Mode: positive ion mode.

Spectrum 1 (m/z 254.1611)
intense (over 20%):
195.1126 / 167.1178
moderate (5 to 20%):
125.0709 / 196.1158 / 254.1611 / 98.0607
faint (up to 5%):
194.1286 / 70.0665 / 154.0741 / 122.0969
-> Tentatively Verpacamide A, NC(N)=NCCCC1NC(=O)C2CCCN2C1=O or a related isomer (C11H19N5O2, [M+H]+). Estimated probability 0.59. RT 0.4 min.
Annotated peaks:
98.0607 C5H8NO+
125.0709 C6H9N2O+
167.1178 C9H15N2O+ (C2H5N3O lost)
194.1286 C10H16N3O+ (CH4N2O lost)
195.1126 C10H15N2O2+ (CH5N3 lost)
254.1611 C11H20N5O2+ precursor
Possible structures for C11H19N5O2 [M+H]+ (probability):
Verpacamide A, NC(N)=NCCCC1NC(=O)C2CCCN2C1=O, p=0.59
something else, p=0.41

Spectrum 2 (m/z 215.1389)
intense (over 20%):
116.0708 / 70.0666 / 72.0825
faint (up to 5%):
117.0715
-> C10H19N2O3+; most likely C10H18N2O3 as [M+H]+. No structure assigned. This scan alone may not settle the call. Estimated probability 0.84. RT 0.4 min.
Annotated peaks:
116.0708 C5H10NO2+ (C5H9NO lost)
Possible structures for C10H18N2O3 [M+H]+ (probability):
Valylproline, CC(C)C(N)C(=O)N1CCCC1C(=O)O, p=0.30
1-[2-(propan-2-ylamino)acetyl]pyrrolidine-2-carboxylic acid, CC(C)NCC(=O)N1CCCC1C(=O)O, p=0.03
something else, p=0.67

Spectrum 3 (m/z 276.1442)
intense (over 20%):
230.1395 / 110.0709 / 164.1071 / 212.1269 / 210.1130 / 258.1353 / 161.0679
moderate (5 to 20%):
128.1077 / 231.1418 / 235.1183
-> The ion is C12H22NO6+. This scan alone may not settle the call. Estimated probability 0.96. RT 0.4 min.
Annotated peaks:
128.1077 C7H14NO+
164.1071 C10H14NO+
210.1130 C11H16NO3+ (CH6O3 lost)
212.1269 C11H18NO3+ (CH2O2 + H2O lost)
230.1395 C11H20NO4+ (CH2O2 lost)
235.1183 C10H19O6+ (C2H3N lost)

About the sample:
Source given for the study: food metagenome
Mass spectrometer: maXis
Preparation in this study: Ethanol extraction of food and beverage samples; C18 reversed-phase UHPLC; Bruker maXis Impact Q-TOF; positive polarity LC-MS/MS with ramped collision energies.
Material: food and beverage
Method: C18 RP-UHPLC, Bruker maXis Impact Q-TOF, positive mode LC-MS/MS
Extract: ethanol
Study: Global Foodomics dataset 3500
Tags: food
